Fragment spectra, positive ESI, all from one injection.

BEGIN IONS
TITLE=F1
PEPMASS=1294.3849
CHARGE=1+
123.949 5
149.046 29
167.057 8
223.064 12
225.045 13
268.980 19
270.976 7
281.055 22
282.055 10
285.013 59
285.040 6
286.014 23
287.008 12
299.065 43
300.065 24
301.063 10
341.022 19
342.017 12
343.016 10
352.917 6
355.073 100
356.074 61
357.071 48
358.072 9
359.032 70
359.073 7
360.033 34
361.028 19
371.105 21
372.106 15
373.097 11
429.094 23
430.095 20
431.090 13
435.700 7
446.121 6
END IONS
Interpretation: Low-mass fragments fit 167.057 C6H7N4O2+, 149.046 C6H5N4O+. Formula: undetermined. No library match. It comes off at 11.9 min.

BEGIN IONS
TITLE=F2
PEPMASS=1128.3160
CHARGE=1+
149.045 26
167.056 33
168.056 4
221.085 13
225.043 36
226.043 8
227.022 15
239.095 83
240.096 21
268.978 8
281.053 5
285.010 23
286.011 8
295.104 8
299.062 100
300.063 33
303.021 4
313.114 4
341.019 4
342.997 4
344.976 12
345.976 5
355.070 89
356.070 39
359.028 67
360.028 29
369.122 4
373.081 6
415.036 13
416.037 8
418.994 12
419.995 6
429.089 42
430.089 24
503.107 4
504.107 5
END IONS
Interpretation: Likely siloxane background ion. Confidence 0.95. It comes off at 12.5 min.

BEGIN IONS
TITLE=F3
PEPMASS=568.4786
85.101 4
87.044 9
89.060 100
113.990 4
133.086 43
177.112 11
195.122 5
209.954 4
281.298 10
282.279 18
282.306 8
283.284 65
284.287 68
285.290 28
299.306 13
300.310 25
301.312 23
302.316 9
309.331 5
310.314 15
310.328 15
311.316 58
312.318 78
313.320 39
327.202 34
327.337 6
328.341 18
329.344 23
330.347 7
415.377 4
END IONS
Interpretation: Fragment formulas: 327.202 C14H31O8+, 282.279 C18H36NO+. Best ion formula, uncertain: C30H66NO8+. It comes off at 12.1 min.

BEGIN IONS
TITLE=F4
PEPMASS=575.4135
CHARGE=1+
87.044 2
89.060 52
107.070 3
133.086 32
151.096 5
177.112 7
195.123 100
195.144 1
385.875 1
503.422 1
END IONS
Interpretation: Likely formula C29H60O9 ([M+Na]+, ion C29H60NaO9+). This ion alone may not settle the call. Confidence 0.90. It comes off at 12.6 min.

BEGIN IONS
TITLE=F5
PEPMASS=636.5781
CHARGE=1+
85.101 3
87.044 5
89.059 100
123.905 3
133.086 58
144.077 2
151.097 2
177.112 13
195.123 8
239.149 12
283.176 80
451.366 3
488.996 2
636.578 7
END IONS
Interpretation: Main product ions: 283.176 C12H27O7+, 239.149 C10H23O6+. Best ion formula, uncertain: C36H78NO7+. Confidence 0.68. It comes off at 12.8 min.
Possible structures for C36H74O7 [M+NH4]+ (probability): 0.09 CCCCCCCCCCCCOCCOCCOCCOCCOCCOCCOCCCCCCCCCCCC; 0.08 CCCCCCCCCCCCCCCCCCCCCCCCOCCOCCOCCOCCOCCOCCO (in silico); 0.83 not listed

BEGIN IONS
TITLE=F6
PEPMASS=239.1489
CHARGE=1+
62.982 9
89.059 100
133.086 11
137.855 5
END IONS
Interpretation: Assigned ions: 133.086 C6H13O3+, 89.059 C4H9O2+. Tentatively pentaethylene glycol, OCCOCCOCCOCCOCCO (C10H22O6, [M+H]+). Confidence 0.67. It comes off at 13.8 min.
Possible structures for C10H22O6 [M+H]+ (probability): 0.67 pentaethylene glycol, OCCOCCOCCOCCOCCO; 0.33 not listed

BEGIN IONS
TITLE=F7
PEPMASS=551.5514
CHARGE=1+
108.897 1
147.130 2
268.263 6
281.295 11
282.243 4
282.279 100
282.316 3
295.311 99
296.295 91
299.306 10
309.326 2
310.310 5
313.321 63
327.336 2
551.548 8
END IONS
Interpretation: Fragment formulas: 313.321 C19H41N2O+, 296.295 C19H38NO+, 295.311 C19H39N2+, 282.279 C18H36NO+. Tentatively N-[2-(hexadecanoylamino)ethyl]heptadecanamide, CCCCCCCCCCCCCCCCC(=O)NCCNC(=O)CCCCCCCCCCCCCCC or a related isomer (C35H70N2O2, [M+H]+). Confidence 0.57. It comes off at 13.4 min.
Possible structures for C35H70N2O2 [M+H]+ (probability): 0.57 N-[2-(hexadecanoylamino)ethyl]heptadecanamide, CCCCCCCCCCCCCCCCC(=O)NCCNC(=O)CCCCCCCCCCCCCCC; 0.08 N-[3-(hexadecanoylamino)propyl]hexadecanamide, CCCCCCCCCCCCCCCC(=O)NCCCNC(=O)CCCCCCCCCCCCCCC; 0.35 not listed

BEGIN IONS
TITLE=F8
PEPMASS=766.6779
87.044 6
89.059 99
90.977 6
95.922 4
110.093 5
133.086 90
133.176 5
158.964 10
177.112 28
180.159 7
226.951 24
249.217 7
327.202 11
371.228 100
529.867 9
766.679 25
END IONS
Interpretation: Low-mass fragments fit 133.086 C6H13O3+, 89.059 C4H9O2+, 87.044 C4H7O2+. Often a marker: 133.086 (polyethylene glycol unit), 89.059 (polyethylene glycol unit); isomers are possible. Formula: undetermined. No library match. It comes off at 12.7 min.

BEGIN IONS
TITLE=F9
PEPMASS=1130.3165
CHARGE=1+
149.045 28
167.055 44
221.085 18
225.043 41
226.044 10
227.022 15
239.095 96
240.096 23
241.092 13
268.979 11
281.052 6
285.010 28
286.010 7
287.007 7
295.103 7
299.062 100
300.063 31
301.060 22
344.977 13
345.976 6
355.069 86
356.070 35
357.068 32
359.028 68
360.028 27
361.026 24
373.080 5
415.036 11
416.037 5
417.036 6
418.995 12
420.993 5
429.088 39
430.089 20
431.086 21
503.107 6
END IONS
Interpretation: Likely siloxane background ion. Confidence 0.95. It comes off at 13.6 min.

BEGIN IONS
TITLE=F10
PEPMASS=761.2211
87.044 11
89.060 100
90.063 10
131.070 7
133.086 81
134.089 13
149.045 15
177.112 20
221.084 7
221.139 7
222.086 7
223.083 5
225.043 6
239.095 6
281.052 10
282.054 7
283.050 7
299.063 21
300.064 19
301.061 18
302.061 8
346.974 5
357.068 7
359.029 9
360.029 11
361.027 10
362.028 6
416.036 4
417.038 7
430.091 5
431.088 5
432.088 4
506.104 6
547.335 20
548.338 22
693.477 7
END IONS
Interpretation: Low-mass fragments fit 133.086 C6H13O3+, 131.070 C6H11O3+, 89.060 C4H9O2+, 87.044 C4H7O2+. Often a marker: 133.086 (polyethylene glycol unit), 89.060 (polyethylene glycol unit); isomers are possible. Formula: undetermined. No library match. It comes off at 13.7 min.

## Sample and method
Species: Amycolatopsis japonicum
Mass spectrometer: Orbitrap ID-X
Preparation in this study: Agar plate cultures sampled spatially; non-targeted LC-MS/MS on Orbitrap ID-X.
Sample metadata: setting: agar plate
Study: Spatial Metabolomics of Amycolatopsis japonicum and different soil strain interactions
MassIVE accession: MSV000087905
